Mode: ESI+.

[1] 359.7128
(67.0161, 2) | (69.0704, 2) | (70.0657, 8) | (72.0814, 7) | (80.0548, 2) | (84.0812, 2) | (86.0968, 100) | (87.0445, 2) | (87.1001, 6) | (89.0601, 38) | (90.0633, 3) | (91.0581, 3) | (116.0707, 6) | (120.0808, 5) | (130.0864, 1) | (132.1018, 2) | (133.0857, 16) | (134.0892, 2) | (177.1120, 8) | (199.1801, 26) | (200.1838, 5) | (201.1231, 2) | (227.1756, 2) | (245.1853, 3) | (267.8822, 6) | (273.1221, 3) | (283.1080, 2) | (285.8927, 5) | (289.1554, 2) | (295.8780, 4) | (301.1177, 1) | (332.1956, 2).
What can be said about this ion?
Fragments with one fitting formula: 116.0707 C5H10NO2+, 89.0601 C4H9O2+, 86.0968 C5H12N+, 72.0814 C4H10N+, 70.0657 C4H8N+. Possible markers: 89.0601 (polyethylene glycol unit), 86.0968 (leucine or isoleucine immonium). RT = 9.9 min

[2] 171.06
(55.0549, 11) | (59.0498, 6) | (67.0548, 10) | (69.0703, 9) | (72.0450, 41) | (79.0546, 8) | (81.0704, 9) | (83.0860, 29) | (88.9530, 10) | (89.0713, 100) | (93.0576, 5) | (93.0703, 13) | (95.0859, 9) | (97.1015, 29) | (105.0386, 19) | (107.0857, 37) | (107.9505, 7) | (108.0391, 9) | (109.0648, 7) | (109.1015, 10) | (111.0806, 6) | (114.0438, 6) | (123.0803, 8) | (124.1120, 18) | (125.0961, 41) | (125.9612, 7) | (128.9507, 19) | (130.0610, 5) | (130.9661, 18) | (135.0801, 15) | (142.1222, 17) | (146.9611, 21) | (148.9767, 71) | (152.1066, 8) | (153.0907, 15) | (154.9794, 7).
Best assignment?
Fragments with one fitting formula: 111.0806 C7H11O+, 109.0648 C7H9O+, 95.0859 C7H11+, 93.0703 C7H9+, 83.0860 C6H11+, 81.0704 C6H9+, 79.0546 C6H7+, 72.0450 C3H6NO+, 69.0703 C5H9+, 67.0548 C5H7+, 59.0498 C3H7O+, 55.0549 C4H7+. RT = 9.9 min

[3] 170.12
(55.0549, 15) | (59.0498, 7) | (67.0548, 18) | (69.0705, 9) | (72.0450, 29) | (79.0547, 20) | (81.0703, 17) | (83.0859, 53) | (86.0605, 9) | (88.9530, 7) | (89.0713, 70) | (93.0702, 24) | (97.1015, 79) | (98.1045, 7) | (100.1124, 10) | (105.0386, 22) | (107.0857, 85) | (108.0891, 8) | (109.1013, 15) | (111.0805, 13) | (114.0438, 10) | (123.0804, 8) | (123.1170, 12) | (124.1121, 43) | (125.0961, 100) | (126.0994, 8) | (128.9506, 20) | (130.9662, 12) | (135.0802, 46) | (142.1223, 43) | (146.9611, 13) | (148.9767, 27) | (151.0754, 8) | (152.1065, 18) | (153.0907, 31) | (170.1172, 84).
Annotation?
Fragments with one fitting formula: 79.0547 C6H7+, 72.0450 C3H6NO+, 69.0705 C5H9+, 67.0548 C5H7+, 59.0498 C3H7O+, 55.0549 C4H7+. RT = 9.9 min

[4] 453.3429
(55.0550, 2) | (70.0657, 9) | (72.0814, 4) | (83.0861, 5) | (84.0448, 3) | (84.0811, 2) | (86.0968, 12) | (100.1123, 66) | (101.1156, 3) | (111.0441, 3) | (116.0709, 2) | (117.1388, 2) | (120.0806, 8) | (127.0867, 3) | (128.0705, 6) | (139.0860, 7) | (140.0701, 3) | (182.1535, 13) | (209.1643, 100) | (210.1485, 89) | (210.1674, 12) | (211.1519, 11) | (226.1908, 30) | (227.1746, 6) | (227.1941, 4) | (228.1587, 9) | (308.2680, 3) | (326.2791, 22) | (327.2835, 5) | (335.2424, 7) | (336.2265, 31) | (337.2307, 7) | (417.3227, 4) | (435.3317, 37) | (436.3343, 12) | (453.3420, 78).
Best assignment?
Fragments with one fitting formula: 128.0705 C6H10NO2+, 120.0806 C8H10N+, 100.1123 C6H14N+, 86.0968 C5H12N+, 70.0657 C4H8N+. RT = 9.9 min

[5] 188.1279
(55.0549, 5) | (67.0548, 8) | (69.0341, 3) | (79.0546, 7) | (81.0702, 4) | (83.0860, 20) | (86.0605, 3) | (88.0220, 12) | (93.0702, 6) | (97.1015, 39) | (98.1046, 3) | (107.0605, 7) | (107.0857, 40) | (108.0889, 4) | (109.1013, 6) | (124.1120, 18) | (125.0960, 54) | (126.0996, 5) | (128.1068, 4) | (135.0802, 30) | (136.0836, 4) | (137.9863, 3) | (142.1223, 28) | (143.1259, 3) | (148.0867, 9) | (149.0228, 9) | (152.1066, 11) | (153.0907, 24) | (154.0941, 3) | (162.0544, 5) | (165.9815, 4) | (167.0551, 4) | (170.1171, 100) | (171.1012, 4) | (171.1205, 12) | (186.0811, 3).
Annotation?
Fragments with one fitting formula: 125.0960 C8H13O+, 124.1120 C8H14N+, 109.1013 C8H13+, 97.1015 C7H13+, 83.0860 C6H11+, 67.0548 C5H7+, 55.0549 C4H7+. RT = 9.9 min

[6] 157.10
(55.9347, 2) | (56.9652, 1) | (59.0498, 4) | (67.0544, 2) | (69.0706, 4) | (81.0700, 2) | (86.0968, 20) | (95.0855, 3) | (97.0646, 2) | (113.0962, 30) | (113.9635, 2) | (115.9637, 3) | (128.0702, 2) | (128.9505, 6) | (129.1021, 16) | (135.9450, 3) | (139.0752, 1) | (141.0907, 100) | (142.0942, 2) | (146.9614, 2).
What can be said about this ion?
Unassigned. RT = 10.0 min

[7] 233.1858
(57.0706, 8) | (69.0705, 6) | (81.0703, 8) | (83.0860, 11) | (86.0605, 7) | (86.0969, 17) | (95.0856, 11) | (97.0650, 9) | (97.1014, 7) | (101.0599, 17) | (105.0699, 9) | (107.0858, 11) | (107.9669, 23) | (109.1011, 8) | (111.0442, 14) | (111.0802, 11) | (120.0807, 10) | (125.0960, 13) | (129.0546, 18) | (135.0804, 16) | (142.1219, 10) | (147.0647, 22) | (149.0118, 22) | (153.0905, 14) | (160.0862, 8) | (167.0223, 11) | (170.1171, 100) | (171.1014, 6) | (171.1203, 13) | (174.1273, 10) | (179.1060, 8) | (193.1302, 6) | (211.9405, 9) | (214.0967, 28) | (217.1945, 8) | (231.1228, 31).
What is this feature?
Fragments with one fitting formula: 125.0960 C8H13O+, 109.1011 C8H13+, 101.0599 C5H9O2+, 97.1014 C7H13+, 95.0856 C7H11+, 86.0969 C5H12N+, 86.0605 C4H8NO+, 83.0860 C6H11+, 69.0705 C5H9+. Possible markers: 86.0969 (leucine or isoleucine immonium). RT = 10.0 min

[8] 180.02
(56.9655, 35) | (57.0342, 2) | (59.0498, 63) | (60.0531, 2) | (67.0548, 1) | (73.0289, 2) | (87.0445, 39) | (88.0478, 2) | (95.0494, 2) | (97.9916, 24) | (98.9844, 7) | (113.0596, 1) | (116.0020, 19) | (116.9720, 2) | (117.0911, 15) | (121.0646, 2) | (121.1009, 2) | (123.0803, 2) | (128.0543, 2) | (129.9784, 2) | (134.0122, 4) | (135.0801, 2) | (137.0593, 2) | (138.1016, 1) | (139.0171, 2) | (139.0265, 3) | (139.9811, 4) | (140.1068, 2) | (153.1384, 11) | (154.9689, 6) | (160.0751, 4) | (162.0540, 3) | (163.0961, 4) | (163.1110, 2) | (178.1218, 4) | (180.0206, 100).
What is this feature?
Not annotated. RT = 10.0 min

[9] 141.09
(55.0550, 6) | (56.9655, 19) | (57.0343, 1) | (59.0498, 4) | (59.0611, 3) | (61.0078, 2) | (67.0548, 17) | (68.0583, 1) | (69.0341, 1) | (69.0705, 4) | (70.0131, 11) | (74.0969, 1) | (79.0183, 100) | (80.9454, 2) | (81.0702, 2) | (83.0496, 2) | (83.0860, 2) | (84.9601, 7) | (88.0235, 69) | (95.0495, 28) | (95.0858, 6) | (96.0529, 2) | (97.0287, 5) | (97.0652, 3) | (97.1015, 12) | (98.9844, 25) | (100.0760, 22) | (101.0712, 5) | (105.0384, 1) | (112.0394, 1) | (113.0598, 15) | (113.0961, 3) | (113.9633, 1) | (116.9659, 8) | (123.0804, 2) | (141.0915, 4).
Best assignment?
Fragments with one fitting formula: 113.0598 C6H9O2+, 100.0760 C5H10NO+, 97.1015 C7H13+, 95.0858 C7H11+, 95.0495 C6H7O+, 67.0548 C5H7+. RT = 10.0 min

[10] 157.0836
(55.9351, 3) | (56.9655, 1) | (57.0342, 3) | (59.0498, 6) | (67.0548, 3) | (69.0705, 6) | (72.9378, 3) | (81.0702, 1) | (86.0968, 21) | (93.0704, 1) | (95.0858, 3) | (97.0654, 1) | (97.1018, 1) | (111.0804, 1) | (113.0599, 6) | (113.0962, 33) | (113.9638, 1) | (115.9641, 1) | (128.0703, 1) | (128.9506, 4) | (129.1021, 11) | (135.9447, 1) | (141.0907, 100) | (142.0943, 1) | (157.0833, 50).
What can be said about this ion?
Fragments with one fitting formula: 113.0599 C6H9O2+, 59.0498 C3H7O+. RT = 10.0 min

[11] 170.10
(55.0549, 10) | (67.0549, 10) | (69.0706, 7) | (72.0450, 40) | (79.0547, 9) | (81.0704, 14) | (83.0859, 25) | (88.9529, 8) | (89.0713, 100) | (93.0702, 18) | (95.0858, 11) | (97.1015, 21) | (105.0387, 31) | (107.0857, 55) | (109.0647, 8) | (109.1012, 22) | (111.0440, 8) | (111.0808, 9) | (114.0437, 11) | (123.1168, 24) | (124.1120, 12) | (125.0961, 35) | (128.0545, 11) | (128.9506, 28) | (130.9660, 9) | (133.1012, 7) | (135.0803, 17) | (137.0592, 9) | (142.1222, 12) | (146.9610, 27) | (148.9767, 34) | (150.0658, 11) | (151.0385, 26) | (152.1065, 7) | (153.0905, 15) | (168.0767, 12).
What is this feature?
Fragments with one fitting formula: 124.1120 C8H14N+, 123.1168 C9H15+, 109.1012 C8H13+, 107.0857 C8H11+, 97.1015 C7H13+, 95.0858 C7H11+, 93.0702 C7H9+, 89.0713 C3H9N2O+, 83.0859 C6H11+, 81.0704 C6H9+, 79.0547 C6H7+, 69.0706 C5H9+, 67.0549 C5H7+, 55.0549 C4H7+. RT = 10.0 min

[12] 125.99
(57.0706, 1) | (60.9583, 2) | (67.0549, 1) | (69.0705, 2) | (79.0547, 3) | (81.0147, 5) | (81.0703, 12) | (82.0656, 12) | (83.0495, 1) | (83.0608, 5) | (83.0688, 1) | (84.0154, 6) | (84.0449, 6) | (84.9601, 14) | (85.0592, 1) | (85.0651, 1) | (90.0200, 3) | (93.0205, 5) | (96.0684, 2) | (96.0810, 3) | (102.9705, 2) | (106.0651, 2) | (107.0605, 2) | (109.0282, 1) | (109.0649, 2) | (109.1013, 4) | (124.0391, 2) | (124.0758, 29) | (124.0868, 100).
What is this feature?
No annotation. RT = 10.0 min

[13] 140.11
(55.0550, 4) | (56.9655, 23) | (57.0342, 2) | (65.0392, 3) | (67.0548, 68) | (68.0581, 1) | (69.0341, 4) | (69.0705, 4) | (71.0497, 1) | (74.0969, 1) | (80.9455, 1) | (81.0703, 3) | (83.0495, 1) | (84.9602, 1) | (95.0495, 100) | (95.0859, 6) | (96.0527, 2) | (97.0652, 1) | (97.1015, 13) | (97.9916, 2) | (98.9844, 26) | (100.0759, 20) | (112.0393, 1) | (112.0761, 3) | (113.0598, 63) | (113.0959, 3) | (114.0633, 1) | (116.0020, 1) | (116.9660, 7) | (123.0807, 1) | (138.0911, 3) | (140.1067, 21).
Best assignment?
No annotation. RT = 10.0 min

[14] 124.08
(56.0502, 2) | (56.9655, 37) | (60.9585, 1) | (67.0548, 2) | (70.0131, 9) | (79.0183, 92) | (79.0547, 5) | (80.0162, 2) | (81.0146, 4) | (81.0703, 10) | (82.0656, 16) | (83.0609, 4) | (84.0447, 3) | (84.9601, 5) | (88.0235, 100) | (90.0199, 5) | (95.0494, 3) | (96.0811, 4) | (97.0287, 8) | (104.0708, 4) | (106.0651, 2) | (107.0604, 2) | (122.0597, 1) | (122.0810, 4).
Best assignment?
No annotation. RT = 10.0 min

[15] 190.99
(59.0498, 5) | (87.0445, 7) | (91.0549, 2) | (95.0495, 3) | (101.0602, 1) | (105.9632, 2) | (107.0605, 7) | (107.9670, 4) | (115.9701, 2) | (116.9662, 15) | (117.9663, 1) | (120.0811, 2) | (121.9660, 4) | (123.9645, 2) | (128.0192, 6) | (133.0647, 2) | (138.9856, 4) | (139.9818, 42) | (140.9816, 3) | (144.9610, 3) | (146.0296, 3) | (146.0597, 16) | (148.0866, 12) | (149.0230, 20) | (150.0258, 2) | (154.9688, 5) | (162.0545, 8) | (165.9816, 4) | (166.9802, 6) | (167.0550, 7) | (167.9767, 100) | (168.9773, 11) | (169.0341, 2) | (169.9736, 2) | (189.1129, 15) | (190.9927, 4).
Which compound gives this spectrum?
Not annotated. RT = 10.1 min

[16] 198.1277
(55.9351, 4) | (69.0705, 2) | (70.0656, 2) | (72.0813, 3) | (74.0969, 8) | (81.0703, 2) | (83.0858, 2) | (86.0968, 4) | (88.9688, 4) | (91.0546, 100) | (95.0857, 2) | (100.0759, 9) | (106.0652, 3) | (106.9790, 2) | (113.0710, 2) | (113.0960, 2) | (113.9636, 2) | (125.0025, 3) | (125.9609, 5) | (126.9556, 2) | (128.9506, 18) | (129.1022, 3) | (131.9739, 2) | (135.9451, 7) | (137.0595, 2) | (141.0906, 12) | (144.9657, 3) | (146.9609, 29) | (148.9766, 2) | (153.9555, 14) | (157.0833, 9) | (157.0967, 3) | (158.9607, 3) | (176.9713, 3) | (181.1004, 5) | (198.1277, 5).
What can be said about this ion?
Fragments with one fitting formula: 91.0546 C7H7+, 74.0969 C4H12N+. Possible markers: 91.0546 (benzyl or tropylium). RT = 10.1 min

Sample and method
Sample origin: Nostoc punctiforme
MS platform: Q Exactive
Preparation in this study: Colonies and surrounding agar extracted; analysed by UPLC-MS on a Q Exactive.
Study design: Nostoc punctiforme wild type and a pks2 knockout mutant were grown on nitrogen-replete (BG11) and nitrogen-free (BG110) agar. Colonies and surrounding agar were extracted to compare metabolite profiles between mutant and wild type.
Extract: colony and surrounding agar
Strain: ATCC 29133 (PCC 73102)
Genotype: pks2 knockout
Medium: BG11 agar (with nitrogen)
Dataset: Nostoc punctiforme ATCC 29133
Accession: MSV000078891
